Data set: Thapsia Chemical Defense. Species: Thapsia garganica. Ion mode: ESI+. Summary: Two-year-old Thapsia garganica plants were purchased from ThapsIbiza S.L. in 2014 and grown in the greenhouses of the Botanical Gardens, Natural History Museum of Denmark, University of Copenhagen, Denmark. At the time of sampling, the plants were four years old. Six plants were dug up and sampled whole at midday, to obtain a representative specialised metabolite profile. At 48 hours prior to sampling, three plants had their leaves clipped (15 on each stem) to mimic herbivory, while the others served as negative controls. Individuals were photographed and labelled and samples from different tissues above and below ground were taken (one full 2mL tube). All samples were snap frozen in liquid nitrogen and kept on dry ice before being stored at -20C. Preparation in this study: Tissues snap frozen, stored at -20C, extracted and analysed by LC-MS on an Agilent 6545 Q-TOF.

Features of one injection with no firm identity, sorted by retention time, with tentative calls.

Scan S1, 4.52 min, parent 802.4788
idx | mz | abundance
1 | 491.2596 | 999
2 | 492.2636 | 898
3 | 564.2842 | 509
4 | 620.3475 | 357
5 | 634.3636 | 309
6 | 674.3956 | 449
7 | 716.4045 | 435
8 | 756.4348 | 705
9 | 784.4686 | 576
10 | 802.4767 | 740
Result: Mass differences fit H2O to 784.4686, C2H6O to 756.4348. No formula scored well. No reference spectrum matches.

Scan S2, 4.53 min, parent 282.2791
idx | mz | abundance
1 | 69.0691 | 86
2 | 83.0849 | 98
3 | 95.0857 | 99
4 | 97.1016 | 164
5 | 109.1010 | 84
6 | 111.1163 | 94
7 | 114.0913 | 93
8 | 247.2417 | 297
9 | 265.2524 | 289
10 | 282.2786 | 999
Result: Tentatively the lipid FA 18:1 amide (C18H35NO, [M+H]+). Estimated probability 0.57.
Assigned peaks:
- 282.2786 C18H36NO+ (precursor)
- 265.2524 C18H33O+ (NH3 lost)
- 247.2417 C18H31+ (H2O + NH3 lost)
- 114.0913 C6H12NO+ (C12H24 lost)
- 111.1163 C8H15+ (C10H21NO lost)
- 109.1010 C8H13+ (C10H23NO lost)
- 97.1016 C7H13+ (C11H23NO lost)
- 95.0857 C7H11+ (C11H25NO lost)
- 83.0849 C6H11+ (C12H25NO lost)
- 69.0691 C5H9+

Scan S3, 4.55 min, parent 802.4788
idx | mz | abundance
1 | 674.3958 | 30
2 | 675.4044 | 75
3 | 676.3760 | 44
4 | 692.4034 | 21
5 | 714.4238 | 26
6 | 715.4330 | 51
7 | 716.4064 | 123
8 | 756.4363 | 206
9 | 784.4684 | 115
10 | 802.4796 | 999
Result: Mass differences fit H2O to 784.4684, C2H6O to 756.4363. No formula scored well. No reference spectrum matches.

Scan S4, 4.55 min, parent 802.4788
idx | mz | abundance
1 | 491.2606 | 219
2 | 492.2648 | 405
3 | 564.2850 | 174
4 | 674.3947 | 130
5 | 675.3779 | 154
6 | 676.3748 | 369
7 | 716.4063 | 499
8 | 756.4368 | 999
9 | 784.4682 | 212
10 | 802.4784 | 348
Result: Mass differences fit H2O to 784.4682, C2H6O to 756.4368. No formula scored well. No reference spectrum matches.

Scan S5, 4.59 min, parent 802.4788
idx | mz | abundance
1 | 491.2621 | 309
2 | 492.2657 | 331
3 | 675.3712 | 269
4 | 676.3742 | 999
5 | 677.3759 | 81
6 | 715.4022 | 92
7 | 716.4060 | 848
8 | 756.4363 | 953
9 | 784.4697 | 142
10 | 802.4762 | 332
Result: Mass differences fit H2O to 784.4697, C2H6O to 756.4363. No formula scored well. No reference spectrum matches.

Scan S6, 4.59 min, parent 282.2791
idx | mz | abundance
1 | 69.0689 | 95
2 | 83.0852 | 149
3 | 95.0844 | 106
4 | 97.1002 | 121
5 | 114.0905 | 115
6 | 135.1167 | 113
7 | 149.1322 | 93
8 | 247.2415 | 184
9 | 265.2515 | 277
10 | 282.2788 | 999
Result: Tentatively the lipid FA 18:1 amide (C18H35NO, [M+H]+). Estimated probability 0.59.
Assigned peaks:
- 282.2788 C18H36NO+ (precursor)
- 265.2515 C18H33O+ (NH3 lost)
- 247.2415 C18H31+ (H2O + NH3 lost)
- 149.1322 C11H17+ (C7H19NO lost)
- 135.1167 C10H15+ (C8H21NO lost)
- 114.0905 C6H12NO+ (C12H24 lost)
- 97.1002 C7H13+ (C11H23NO lost)
- 95.0844 C7H11+ (C11H25NO lost)
- 83.0852 C6H11+ (C12H25NO lost)
- 69.0689 C5H9+

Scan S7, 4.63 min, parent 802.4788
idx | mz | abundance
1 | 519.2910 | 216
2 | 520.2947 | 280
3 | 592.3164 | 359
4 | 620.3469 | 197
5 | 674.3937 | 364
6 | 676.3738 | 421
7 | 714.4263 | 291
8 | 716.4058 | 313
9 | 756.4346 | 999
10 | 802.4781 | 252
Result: Mass differences fit C2H6O to 756.4346. No formula scored well. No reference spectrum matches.

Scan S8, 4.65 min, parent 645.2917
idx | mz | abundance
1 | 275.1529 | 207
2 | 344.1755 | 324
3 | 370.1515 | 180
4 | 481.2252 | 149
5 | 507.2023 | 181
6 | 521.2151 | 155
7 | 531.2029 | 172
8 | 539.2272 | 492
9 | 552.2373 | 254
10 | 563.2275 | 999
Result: No formula scored well. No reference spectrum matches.

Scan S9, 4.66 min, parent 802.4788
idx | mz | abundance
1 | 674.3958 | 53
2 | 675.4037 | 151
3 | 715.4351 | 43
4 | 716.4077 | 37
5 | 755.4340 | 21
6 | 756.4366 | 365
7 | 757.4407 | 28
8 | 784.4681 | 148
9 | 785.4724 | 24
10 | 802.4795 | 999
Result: Mass differences fit H2O to 784.4681, C2H6O to 756.4366. No formula scored well. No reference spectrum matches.

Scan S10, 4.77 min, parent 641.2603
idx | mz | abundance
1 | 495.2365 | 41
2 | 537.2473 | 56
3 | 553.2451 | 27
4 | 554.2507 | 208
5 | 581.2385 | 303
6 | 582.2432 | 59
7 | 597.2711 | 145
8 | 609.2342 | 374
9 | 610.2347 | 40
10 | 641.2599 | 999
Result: Tentative composition C35H37N4O8+. This spectrum alone may not be enough to confirm it. Estimated probability 0.52.
Assigned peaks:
- 641.2599 C35H37N4O8+ (precursor)
- 609.2342 C34H33N4O7+ (CH4O lost)
- 597.2711 C34H37N4O6+ (CO2 lost)
- 581.2385 C33H33N4O6+ (C2H4O2 lost)
- 553.2451 C32H33N4O5+ (C3H4O3 lost)

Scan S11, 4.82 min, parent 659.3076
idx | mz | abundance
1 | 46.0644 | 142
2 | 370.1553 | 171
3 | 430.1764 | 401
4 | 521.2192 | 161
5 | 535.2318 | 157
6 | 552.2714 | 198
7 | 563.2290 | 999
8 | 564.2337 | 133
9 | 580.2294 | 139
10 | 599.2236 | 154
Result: Tentative composition C36H43N4O8+. Estimated probability 0.59.
Assigned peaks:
- 599.2236 C33H33N3O8+•
- 580.2294 C35H34NO7+ (CH9N3O lost)
- 563.2290 C33H31N4O5+ (C3H12O3 lost)
- 535.2318 C31H35O8+ (C5H8N4 lost)
- 430.1764 C25H24N3O4+
- 370.1553 C23H20N3O2+
- 46.0644 C2H8N+
Ranked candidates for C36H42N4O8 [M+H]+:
- CCc1c(C)c2[nH]c1=Cc1[nH]c(c(C(=O)OC)c1C)C(CC(=O)OC)=C1NC(=Cc3[nH]c(c(C(=O)O)c3C)C=2)C(C)C1CCC(=O)OC, p=0.14
- something else, p=0.86

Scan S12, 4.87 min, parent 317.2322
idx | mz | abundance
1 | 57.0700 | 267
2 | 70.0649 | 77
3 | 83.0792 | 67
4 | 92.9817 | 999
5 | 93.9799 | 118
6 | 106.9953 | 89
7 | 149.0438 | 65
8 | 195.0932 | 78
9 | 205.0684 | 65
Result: Fragments with one fitting formula: 70.0649 C4H8N+, 57.0700 C4H9+. Ranked ion formulas (unconfirmed): C17H33O5+ (52% of fragment height). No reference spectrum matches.

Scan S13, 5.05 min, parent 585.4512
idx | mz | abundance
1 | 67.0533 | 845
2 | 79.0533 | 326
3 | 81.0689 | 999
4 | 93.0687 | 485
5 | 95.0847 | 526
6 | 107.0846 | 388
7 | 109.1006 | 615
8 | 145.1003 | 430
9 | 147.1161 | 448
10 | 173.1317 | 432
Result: Tentative composition C37H61O5+.
Assigned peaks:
- 173.1317 C13H17+
- 147.1161 C11H15+
- 145.1003 C11H13+
- 109.1006 C8H13+
- 107.0846 C8H11+
- 95.0847 C7H11+
- 93.0687 C7H9+
- 81.0689 C6H9+
- 79.0533 C6H7+
- 67.0533 C5H7+

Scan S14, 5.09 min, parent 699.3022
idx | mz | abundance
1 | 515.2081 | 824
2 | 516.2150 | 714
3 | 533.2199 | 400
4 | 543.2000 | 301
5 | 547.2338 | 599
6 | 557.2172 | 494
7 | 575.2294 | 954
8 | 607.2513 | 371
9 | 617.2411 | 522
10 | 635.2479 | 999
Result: Likely formula C38H42N4O9 ([M+H]+, ion C38H43N4O9+). Likely class: Tetrapyrroles and derivatives. Estimated probability 0.79.
Assigned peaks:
- 635.2479 C36H35N4O7+ (C2H8O2 lost)
- 617.2411 C36H33N4O6+ (C2H10O3 lost)
- 607.2513 C35H35N4O6+ (C3H8O3 lost)
- 557.2172 C33H33O8+ (C5H10N4O lost)
- 543.2000 C32H31O8+ (C6H12N4O lost)

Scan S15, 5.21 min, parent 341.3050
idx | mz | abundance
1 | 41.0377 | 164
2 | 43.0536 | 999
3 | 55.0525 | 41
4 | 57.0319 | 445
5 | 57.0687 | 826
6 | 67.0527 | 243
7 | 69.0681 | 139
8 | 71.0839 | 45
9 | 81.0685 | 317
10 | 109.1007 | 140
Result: Likely formula C21H40O3 ([M+H]+, ion C21H41O3+). Estimated probability 0.74.
Assigned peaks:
- 109.1007 C8H13+
- 81.0685 C6H9+
- 57.0687 C4H9+
- 43.0536 C3H7+
- 41.0377 C3H5+
Ranked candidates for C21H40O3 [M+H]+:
- Glycidyl stearate, CCCCCCCCCCCCCCCCCC(=O)OCC1CO1, p=0.33
- oxiran-2-ylmethyl 16-methylheptadecanoate, CC(C)CCCCCCCCCCCCCCC(=O)OCC1CO1, p=0.04
- oxiran-2-ylmethyl 2-octyldecanoate, CCCCCCCCC(CCCCCCCC)C(=O)OCC1CO1, p=0.04
- something else, p=0.59

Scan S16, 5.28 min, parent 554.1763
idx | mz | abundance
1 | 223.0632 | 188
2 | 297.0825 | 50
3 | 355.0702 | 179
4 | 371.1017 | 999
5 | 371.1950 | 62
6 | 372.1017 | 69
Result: Likely siloxane background ion. Estimated probability 0.95.

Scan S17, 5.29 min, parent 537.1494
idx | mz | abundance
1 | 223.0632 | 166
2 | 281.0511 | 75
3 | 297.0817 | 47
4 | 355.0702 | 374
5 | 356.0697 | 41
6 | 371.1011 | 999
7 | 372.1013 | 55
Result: Likely siloxane background ion. Estimated probability 0.95.

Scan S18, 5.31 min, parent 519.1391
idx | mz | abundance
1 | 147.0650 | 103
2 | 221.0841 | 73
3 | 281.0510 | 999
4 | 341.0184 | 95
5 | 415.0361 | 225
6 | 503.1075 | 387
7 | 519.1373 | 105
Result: Likely siloxane background ion. Estimated probability 0.95.

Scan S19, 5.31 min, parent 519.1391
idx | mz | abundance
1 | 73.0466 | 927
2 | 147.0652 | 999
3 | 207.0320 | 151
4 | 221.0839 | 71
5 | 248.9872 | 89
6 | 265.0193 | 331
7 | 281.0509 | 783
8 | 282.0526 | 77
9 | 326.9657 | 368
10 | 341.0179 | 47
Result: Likely siloxane background ion. Estimated probability 0.95.

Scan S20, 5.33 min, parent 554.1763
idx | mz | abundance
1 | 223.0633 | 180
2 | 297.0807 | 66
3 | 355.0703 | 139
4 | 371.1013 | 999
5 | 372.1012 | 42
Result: Likely siloxane background ion. Estimated probability 0.95.

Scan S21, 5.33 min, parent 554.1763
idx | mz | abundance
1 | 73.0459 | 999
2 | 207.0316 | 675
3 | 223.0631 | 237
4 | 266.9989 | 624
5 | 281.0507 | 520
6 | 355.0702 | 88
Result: Likely siloxane background ion. Estimated probability 0.95.

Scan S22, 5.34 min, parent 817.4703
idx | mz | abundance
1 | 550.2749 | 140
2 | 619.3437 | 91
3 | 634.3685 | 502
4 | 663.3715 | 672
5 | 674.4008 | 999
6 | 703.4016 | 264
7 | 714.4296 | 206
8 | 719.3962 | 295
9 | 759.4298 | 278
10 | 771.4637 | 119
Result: Tentative composition C43H70NaO13+. This scan alone may not settle the call. Estimated probability 0.74.
Assigned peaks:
- 771.4637 C42H68NaO11+ (CH2O2 lost)

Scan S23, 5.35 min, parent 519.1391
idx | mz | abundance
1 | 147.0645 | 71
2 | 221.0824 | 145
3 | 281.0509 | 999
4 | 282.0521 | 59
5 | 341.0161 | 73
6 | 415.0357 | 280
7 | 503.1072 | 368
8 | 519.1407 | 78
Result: Likely siloxane background ion. Estimated probability 0.95.

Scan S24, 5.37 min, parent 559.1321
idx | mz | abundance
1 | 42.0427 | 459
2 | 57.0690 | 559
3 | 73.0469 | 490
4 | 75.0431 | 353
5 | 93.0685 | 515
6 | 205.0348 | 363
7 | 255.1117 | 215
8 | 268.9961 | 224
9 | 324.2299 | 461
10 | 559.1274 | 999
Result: Fragments with one fitting formula: 75.0431 C3H7O2+, 57.0690 C4H9+. No formula scored well. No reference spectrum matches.

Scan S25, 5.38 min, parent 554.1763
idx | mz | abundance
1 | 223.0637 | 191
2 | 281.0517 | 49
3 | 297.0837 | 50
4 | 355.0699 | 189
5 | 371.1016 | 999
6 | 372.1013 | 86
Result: Likely siloxane background ion. Estimated probability 0.95.

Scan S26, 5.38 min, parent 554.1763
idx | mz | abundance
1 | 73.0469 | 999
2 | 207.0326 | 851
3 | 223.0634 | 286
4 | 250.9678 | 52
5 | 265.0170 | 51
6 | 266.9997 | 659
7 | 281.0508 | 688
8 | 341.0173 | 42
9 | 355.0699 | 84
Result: Likely siloxane background ion. Estimated probability 0.95.

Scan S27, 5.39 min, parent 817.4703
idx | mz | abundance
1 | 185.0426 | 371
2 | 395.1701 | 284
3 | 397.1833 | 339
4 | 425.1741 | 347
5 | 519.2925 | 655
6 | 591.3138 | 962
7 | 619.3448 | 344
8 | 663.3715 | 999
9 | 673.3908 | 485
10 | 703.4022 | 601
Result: Tentative composition C43H70NaO13+. This scan alone may not settle the call. Estimated probability 0.80.
Assigned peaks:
- 395.1701 C20H27O8+

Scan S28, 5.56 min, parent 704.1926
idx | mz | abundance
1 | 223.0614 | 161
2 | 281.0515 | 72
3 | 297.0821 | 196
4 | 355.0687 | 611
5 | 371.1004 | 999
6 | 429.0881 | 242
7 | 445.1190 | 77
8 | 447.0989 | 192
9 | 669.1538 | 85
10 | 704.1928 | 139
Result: Likely siloxane background ion. Estimated probability 0.95.

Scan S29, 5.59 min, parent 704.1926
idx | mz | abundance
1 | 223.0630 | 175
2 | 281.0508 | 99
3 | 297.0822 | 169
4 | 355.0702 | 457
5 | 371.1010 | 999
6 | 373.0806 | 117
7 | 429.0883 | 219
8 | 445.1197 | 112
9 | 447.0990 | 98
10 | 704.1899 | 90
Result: Likely siloxane background ion. Estimated probability 0.95.

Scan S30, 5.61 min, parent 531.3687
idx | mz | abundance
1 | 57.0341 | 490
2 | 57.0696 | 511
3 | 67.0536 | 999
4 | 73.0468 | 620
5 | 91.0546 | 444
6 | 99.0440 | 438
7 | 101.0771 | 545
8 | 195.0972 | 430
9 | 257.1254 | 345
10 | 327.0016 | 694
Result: Tentative composition C32H51O6+. This scan alone may not settle the call.

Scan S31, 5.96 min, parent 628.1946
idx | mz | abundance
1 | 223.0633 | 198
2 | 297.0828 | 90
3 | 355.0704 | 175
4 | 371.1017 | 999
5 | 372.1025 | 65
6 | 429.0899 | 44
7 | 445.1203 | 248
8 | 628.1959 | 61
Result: Likely siloxane background ion. Estimated probability 0.95.

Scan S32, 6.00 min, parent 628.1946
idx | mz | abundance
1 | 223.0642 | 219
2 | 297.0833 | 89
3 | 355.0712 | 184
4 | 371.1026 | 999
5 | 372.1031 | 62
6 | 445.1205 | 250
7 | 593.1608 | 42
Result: Likely siloxane background ion. Estimated probability 0.95.

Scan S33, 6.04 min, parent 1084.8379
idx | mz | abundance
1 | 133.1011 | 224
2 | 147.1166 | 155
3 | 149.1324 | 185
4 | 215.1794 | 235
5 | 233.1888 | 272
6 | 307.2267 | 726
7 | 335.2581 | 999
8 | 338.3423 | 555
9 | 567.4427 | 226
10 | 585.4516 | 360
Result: Fragments with one fitting formula: 149.1324 C11H17+, 147.1166 C11H15+, 133.1011 C10H13+. No formula scored well. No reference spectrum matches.

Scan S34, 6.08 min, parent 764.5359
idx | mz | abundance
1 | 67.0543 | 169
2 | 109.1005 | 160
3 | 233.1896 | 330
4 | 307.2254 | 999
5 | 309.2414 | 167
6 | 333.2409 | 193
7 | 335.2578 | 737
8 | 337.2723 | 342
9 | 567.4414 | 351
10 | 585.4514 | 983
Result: Fragments with one fitting formula: 109.1005 C8H13+, 67.0543 C5H7+. No formula scored well. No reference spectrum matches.
